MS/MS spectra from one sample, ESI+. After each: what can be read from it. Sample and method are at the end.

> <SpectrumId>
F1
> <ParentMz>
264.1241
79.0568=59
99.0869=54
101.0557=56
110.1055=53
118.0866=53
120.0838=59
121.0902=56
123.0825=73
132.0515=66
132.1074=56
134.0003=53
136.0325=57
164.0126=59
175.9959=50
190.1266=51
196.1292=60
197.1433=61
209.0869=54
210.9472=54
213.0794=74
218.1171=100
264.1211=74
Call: Composition C14H18NO4+; not identified further. Much of the strong signal is not assigned to this ion. RT = 201 s

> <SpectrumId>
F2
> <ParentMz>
319.1413
84.0447=18 (C4H6NO+)
84.0812=71 (C5H10N+)
86.0965=100 (C5H12N+)
91.0536=11 (C7H7+)
110.0715=54 (C5H8N3+)
112.0864=14 (C5H10N3+)
120.0815=36 (C8H10N+)
129.1027=55 (C6H13N2O+)
130.0648=41 (C9H8N+)
136.0764=24 (C8H10NO+)
146.0615=13
147.1129=12
156.0775=13 (C6H10N3O2+)
159.0918=20 (C10H11N2+)
170.0622=11
175.1202=11
188.0721=48 (C11H10NO2+)
205.1006=12
243.0765=10 (C13H11N2O3+)
260.1032=12 (C13H14N3O3+)
285.0849=17
302.1166=10
Call: [M+H]+ of C15H18N4O4; a weak lead is Asn-Trp, NC(=O)CC(N)C(=O)NC(Cc1c[nH]c2ccccc12)C(=O)O or something close to it. RT = 135 s.
Candidates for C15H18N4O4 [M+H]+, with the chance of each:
Asn-Trp, NC(=O)CC(N)C(=O)NC(Cc1c[nH]c2ccccc12)C(=O)O, p=0.29
NCC(=O)NCC(=O)NC(Cc1c[nH]c2ccccc12)C(=O)O, p=0.03
none of these, p=0.68

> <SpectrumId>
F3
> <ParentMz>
294.1822
84.0440=4 (C4H6NO+)
84.0812=100 (C5H10N+)
85.0851=4
86.0981=7
100.1108=4
101.1078=5 (C5H13N2+)
110.0733=6
112.0879=4 (C5H10N3+)
114.1036=4
120.0808=46 (C8H10N+)
121.0838=7
129.1024=30 (C6H13N2O+)
130.0877=4
136.0755=7 (C8H10NO+)
147.0759=5 (C5H11N2O3+)
147.1160=11
166.0888=9
275.1445=4
276.1446=4
277.1548=16 (C15H21N2O3+)
292.1700=4
294.1840=46 (precursor)
Call: [M+H]+ of C15H23N3O3; a weak lead is Lysylphenylalanine, NCCCCC(N)C(=O)NC(Cc1ccccc1)C(=O)O or something close to it. Class: Carboxylic acids and derivatives. RT = 36 s.
Candidates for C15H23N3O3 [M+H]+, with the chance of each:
Lysylphenylalanine, NCCCCC(N)C(=O)NC(Cc1ccccc1)C(=O)O, p=0.53
phenylalanyllysine, NCCCCC(NC(=O)C(N)Cc1ccccc1)C(=O)O, p=0.06
none of these, p=0.41

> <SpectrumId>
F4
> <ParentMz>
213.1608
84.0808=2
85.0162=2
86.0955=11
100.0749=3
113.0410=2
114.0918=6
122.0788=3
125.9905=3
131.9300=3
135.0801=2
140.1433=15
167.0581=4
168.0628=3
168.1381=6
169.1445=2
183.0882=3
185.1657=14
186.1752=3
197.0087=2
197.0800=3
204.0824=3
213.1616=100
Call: Tentative composition C11H21N2O2+. Possibly formed in the source. RT = 165 s

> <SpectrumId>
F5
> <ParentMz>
228.1239
86.0978=7
87.1001=5
105.0719=5
109.0659=13 (C7H9O+)
110.0599=8 (C6H8NO+)
114.0550=21 (C5H8NO2+)
131.9797=6
143.0477=4
155.0623=7
156.0444=5
159.0989=5
168.0763=5
171.0349=4
171.0932=9
182.1188=100 (C10H16NO2+)
183.1247=13
192.0442=4
209.0404=5
211.1279=5
213.1076=5
224.0870=5
228.1216=6 (precursor)
Call: C11H18NO4+; most likely C11H17NO4 as [M+H]+. No structure assigned. Class: Carboxylic acids and derivatives. RT = 171 s

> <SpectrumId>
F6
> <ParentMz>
378.2035
84.0795=11
86.0965=46 (C5H12N+)
103.0518=8
105.0704=7 (C8H9+)
110.0716=10 (C5H8N3+)
120.0808=45 (C8H10N+)
128.1072=60 (C7H14NO+)
129.1092=12
130.0641=11
132.1040=6
144.0845=14
162.0943=17
219.1475=7 (C11H20N2NaO+)
223.1062=12 (C9H16N2NaO3+)
233.1642=7
257.1653=9 (C16H21N2O+)
265.1165=29 (C11H18N2NaO4+)
275.1755=32 (C16H23N2O2+)
276.1808=8
303.1711=8 (C17H23N2O3+)
376.1811=9
378.2029=100 (precursor)
Call: Tentative composition C17H29N3NaO5+. This ion alone may not settle the call. RT = 168 s

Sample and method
MS platform: maXis
Method: maXis
Run type: blank
Dataset: UCSF E lenta cultures of 30 isolates
Keywords: culture
